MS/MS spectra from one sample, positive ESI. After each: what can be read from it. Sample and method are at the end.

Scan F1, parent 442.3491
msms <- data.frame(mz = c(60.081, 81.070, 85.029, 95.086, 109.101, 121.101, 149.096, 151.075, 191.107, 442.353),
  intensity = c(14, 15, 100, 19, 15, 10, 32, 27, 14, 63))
A weak lead: CAR 18:1;O, C25H47NO5, [M+H]+. Estimated probability 0.56. It comes off at 305 s.
Fragment ions: 60.081 C3H10N+; 81.070 C6H9+; 85.029 C4H5O2+; 95.086 C7H11+; 109.101 C8H13+; 121.101 C9H13+; 149.096 C10H13O+; 151.075 C9H11O2+; 191.107 C12H15O2+; 442.353 precursor

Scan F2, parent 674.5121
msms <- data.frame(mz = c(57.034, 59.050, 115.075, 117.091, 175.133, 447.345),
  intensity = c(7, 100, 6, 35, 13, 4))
Ranked ion formulas (unconfirmed): C37H73NO7P+ (97% of fragment height). The first would be C37H72NO7P as [M+H]+. Under C37H73NO7P+: fragments: 175.133 C9H19O3+, 117.091 C6H13O2+, 115.075 C6H11O2+, 59.050 C3H7O+, 57.034 C3H5O+. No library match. It comes off at 294 s.

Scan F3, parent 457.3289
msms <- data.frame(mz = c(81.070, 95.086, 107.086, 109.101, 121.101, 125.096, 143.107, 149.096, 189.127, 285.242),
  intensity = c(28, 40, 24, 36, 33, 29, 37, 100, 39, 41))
By mass alone: 121.101 C9H13+, 109.101 C8H13+, 107.086 C8H11+, 95.086 C7H11+, 81.070 C6H9+. Ranked ion formulas (unconfirmed): C24H45N2O6+ (100% of fragment height). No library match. It comes off at 300 s.

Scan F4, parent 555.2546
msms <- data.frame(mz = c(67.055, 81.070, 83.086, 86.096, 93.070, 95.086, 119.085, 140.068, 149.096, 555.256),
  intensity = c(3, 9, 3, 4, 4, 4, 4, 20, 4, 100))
By mass alone: 119.085 C9H11+, 95.086 C7H11+, 93.070 C7H9+, 86.096 C5H12N+, 83.086 C6H11+, 81.070 C6H9+, 67.055 C5H7+. Commonly read as 86.096 (leucine or isoleucine immonium), though other structures fit. No confident formula. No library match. It comes off at 293 s.

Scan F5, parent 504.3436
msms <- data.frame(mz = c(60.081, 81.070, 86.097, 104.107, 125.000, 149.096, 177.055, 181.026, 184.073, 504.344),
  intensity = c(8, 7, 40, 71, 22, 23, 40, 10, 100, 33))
Likely formula C26H50NO6P ([M+H]+, ion C26H51NO6P+). Class: Glycerophospholipids. Estimated probability 0.80. It comes off at 309 s.
Fragment ions: 60.081 C3H10N+; 81.070 C6H9+; 86.097 C5H12N+; 104.107 C5H14NO+; 125.000 C2H6O4P+; 149.096 C10H13O+; 177.055 C10H9O3+; 181.026 C5H10O5P+; 184.073 C5H15NO4P+; 504.344 precursor

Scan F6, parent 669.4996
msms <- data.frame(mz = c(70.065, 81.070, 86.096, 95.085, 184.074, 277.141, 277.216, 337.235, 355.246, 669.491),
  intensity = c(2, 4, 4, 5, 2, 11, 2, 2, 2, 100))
By mass alone: 95.085 C7H11+, 86.096 C5H12N+, 81.070 C6H9+, 70.065 C4H8N+. Commonly read as 70.065 (proline immonium), though other structures fit. No confident formula. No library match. It comes off at 297 s.

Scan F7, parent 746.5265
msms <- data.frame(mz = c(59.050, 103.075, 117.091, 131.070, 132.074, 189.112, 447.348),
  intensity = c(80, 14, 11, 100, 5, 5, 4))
Ion formula probably C36H76NO14+. Estimated probability 0.78. It comes off at 302 s.
Fragment ions: 59.050 C3H7O+; 103.075 C5H11O2+; 117.091 C6H13O2+; 131.070 C6H11O3+; 189.112 C9H17O4+

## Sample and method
Species: Mus musculus
Mass spectrometer: Q Exactive
Preparation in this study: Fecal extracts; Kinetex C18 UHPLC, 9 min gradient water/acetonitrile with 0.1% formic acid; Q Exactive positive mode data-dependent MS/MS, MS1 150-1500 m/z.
Sample metadata: material: feces; method: C18 UHPLC, Q Exactive, positive mode; strain: C57BL/6N
Study: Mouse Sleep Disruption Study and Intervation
